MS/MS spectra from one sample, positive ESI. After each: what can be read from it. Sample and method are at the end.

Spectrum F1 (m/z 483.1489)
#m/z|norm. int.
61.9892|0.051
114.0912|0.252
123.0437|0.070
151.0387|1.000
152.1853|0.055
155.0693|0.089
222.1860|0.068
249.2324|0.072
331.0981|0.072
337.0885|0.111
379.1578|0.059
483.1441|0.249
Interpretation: Small ions: 114.0912 C6H12NO+. Formula: undetermined. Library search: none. Elutes at 105 s.

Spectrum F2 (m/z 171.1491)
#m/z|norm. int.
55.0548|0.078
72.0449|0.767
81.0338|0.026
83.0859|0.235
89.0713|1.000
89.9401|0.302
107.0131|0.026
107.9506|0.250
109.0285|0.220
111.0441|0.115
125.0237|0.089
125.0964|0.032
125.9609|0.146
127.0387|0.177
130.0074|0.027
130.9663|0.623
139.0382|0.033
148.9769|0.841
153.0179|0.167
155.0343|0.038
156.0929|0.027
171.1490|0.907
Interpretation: Small ions: 89.0713 C3H9N2O+, 83.0859 C6H11+, 72.0449 C3H6NO+, 55.0548 C4H7+. Formula: undetermined. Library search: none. Elutes at 105 s.

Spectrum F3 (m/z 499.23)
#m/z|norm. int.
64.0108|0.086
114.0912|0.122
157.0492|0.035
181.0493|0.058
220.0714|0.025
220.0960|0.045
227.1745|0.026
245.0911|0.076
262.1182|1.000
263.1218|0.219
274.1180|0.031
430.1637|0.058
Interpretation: Small ions: 114.0912 C6H12NO+. Formula: undetermined. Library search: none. Elutes at 106 s.

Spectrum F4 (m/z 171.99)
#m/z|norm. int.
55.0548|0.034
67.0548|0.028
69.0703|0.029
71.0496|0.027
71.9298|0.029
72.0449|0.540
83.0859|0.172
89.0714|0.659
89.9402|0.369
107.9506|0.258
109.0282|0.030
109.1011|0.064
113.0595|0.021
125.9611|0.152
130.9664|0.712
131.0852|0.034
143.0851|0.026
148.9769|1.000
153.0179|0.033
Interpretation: Likely inorganic or metal-containing ion. Elutes at 106 s.

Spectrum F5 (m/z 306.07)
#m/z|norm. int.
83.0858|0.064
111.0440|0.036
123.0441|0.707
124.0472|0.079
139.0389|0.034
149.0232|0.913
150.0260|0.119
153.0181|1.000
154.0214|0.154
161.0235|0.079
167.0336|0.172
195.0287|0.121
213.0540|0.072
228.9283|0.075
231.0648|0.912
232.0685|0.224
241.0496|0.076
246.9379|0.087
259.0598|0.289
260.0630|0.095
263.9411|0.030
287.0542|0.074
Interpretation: Small ions: 123.0441 C7H7O2+, 83.0858 C6H11+. Formula: undetermined. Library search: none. Elutes at 107 s.

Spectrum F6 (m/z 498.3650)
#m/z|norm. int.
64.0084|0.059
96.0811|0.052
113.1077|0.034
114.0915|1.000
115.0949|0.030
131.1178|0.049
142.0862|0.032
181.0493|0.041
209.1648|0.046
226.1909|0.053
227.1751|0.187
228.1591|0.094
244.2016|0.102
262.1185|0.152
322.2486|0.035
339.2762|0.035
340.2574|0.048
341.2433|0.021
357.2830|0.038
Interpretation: Small ions: 114.0915 C6H12NO+, 96.0811 C6H10N+. Formula: undetermined. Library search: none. Elutes at 108 s.

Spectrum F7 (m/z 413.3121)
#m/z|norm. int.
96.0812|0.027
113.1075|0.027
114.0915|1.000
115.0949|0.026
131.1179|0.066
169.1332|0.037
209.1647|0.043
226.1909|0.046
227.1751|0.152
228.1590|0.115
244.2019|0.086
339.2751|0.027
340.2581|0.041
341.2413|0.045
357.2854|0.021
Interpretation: Small ions: 131.1179 C6H15N2O+, 114.0915 C6H12NO+. Formula: undetermined. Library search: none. Elutes at 108 s.

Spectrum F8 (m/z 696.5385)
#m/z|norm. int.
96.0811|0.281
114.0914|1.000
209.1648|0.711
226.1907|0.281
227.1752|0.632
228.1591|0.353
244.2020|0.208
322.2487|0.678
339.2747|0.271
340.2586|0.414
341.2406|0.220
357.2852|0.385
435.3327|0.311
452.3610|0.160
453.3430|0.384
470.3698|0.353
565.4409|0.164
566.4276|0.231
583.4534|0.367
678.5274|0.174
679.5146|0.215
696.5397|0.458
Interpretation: Small ions: 114.0914 C6H12NO+, 96.0811 C6H10N+. Formula: undetermined. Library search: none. Elutes at 108 s.

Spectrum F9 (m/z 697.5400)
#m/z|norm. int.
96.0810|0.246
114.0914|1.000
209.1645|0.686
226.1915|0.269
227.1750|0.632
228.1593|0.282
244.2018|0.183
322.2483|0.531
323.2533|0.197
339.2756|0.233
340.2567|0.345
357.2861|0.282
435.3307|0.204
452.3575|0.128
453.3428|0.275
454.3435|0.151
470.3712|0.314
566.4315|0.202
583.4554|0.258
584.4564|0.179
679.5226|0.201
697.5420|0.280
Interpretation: C36H70N7O6+; most likely C36H69N7O6 as [M+H]+. No structure assigned. What was isolated is the M+1 isotope of that ion. Elutes at 109 s.

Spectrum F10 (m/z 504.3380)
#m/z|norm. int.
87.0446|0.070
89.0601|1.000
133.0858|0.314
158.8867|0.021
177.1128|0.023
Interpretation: Small ions: 89.0601 C4H9O2+, 87.0446 C4H7O2+. Often a marker: 89.0601 (polyethylene glycol unit); isomers are possible. Formula: undetermined. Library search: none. Elutes at 109 s.

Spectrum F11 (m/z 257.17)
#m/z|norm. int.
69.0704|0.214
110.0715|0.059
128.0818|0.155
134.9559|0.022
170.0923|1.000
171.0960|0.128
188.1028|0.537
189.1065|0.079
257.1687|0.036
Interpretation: Small ions: 170.0923 C7H12N3O2+, 69.0704 C5H9+. Formula: undetermined. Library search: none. Elutes at 110 s.

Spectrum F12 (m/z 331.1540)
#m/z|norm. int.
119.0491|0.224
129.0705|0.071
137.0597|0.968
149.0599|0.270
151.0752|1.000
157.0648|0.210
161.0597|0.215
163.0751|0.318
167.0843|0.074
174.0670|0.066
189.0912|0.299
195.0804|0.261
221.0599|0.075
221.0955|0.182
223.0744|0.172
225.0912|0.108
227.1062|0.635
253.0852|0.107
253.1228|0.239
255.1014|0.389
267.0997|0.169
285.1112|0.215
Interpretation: Small ions: 129.0705 C10H9+. Formula: undetermined. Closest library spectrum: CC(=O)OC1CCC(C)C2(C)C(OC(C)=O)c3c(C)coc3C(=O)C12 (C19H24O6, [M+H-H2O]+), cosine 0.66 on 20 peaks; too weak to name it. Elutes at 110 s.

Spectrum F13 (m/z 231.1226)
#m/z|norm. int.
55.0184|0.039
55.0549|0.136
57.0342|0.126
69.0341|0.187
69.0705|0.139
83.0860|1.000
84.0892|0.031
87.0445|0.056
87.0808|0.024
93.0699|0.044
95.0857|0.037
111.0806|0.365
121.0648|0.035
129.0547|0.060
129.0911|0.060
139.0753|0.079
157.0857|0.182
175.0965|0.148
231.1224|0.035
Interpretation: Small ions: 129.0911 C7H13O2+, 129.0547 C6H9O3+, 111.0806 C7H11O+, 87.0445 C4H7O2+, 83.0860 C6H11+, 69.0705 C5H9+, 69.0341 C4H5O+, 57.0342 C3H5O+, 55.0549 C4H7+. Formula: undetermined. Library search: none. Elutes at 110 s.

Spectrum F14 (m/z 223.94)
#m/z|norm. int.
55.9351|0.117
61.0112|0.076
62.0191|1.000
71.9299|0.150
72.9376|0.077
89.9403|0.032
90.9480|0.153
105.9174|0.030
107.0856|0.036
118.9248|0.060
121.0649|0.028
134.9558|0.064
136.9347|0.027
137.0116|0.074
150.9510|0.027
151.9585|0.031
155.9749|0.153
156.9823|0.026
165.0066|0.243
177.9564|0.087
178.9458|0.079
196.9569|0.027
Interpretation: Likely inorganic or metal-containing ion. This scan alone may not settle the call. Elutes at 111 s.

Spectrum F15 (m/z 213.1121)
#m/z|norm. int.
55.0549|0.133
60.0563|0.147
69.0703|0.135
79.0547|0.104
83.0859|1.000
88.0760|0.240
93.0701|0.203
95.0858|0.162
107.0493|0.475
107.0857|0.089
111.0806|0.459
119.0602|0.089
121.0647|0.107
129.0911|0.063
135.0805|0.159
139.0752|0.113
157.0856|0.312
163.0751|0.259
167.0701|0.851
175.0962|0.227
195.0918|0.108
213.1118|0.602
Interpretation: Small ions: 135.0805 C9H11O+, 129.0911 C7H13O2+, 121.0647 C8H9O+, 119.0602 C7H7N2+, 111.0806 C7H11O+, 107.0857 C8H11+, 107.0493 C7H7O+, 95.0858 C7H11+, 93.0701 C7H9+, 88.0760 C4H10NO+, 83.0859 C6H11+, 79.0547 C6H7+, 69.0703 C5H9+, 55.0549 C4H7+. Formula: undetermined. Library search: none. Elutes at 111 s.

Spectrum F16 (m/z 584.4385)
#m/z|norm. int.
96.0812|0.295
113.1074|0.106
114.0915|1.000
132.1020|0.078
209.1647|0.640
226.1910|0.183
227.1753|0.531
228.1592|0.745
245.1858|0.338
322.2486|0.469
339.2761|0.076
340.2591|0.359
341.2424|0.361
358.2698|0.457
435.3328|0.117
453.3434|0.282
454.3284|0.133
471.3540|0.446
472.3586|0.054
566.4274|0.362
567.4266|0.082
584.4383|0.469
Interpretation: Small ions: 132.1020 C6H14NO2+, 114.0915 C6H12NO+, 113.1074 C6H13N2+, 96.0812 C6H10N+. Formula: undetermined. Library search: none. Elutes at 111 s.

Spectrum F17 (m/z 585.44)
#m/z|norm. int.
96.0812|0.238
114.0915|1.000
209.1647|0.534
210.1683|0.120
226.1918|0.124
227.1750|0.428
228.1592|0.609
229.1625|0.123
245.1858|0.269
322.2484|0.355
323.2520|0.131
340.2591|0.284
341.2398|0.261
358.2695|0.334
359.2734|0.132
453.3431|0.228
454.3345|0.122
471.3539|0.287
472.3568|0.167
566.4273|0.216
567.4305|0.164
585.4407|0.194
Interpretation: Tentatively NCCCCCC(=O)NCCCCCC(=O)NCCCCCC(=O)NCCCCCC(=O)NCCCCCC(=O)O (C30H57N5O6, [M+H]+). What was isolated is the M+1 isotope of that ion. Elutes at 113 s.

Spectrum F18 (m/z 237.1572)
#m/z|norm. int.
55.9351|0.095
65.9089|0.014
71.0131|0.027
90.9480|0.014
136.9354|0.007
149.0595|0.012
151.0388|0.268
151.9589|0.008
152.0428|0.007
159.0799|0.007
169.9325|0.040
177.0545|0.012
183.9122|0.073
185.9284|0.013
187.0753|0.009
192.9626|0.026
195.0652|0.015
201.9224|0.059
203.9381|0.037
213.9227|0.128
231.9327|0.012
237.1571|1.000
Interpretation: Likely inorganic or metal-containing ion. Elutes at 113 s.

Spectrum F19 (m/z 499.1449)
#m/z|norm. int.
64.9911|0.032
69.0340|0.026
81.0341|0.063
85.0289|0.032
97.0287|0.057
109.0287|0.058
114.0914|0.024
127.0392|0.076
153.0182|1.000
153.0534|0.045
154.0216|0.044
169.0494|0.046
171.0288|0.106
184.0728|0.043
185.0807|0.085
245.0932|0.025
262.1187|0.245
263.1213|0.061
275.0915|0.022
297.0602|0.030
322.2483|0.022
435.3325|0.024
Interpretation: Small ions: 127.0392 C6H7O3+, 109.0287 C6H5O2+, 97.0287 C5H5O2+, 81.0341 C5H5O+. Formula: undetermined. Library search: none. Elutes at 113 s.

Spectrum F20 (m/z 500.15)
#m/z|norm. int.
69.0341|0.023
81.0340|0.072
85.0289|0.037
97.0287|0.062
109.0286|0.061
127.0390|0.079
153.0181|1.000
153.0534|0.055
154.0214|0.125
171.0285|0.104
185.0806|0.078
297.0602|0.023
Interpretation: Best ion formula, uncertain: C22H27O13+. What was isolated is the M+1 isotope of that ion. Elutes at 114 s.

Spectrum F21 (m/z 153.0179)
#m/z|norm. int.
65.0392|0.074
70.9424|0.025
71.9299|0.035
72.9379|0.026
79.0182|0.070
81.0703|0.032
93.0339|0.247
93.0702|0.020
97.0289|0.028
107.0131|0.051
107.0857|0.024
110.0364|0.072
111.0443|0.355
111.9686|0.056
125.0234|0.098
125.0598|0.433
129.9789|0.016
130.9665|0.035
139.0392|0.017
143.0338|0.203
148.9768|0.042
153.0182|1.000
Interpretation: Small ions: 125.0234 C6H5O3+, 97.0289 C5H5O2+, 93.0339 C6H5O+, 79.0182 C5H3O+, 65.0392 C5H5+. Formula: undetermined. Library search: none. Elutes at 115 s.

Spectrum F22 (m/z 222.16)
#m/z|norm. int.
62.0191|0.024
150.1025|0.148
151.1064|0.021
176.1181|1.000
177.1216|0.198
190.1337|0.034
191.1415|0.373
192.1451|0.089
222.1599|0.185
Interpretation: Small ions: 150.1025 C8H12N3+. Formula: undetermined. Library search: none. Elutes at 115 s.

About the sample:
Organism: Euphorbiaceae
MS platform: Q-Exactive Plus
Preparation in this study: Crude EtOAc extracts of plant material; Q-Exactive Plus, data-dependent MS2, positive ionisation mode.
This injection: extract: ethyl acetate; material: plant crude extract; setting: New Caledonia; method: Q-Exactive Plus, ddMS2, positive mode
Data set: New Caledonian Euphorbiaceae part1
Tags: euphorbiaceae, new-caledonia
